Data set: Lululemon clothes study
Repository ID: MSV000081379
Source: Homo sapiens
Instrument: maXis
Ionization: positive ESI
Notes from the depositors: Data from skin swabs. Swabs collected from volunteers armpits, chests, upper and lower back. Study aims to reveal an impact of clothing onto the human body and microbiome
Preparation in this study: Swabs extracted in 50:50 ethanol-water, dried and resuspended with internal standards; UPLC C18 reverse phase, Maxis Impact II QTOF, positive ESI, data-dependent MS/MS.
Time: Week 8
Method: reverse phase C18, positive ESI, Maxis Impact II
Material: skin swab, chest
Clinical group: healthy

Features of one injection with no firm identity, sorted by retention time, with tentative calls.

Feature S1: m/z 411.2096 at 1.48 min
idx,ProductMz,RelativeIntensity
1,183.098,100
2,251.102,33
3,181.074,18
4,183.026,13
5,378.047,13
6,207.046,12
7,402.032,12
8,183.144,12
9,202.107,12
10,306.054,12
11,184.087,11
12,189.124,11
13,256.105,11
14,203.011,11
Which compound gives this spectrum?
Not annotated.

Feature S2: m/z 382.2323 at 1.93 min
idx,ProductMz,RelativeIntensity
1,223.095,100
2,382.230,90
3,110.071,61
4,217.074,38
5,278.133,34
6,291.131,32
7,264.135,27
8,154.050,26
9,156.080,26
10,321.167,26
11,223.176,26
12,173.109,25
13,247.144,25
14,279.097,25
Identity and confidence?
Unknown.

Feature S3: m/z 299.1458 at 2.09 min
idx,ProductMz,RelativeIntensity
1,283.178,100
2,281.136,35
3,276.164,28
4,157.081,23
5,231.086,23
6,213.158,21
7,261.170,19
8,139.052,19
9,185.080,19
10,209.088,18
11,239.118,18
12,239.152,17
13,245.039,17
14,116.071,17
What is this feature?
Neutral losses: H2O to 281.136. Small ions: 116.071 C5H10NO2+.
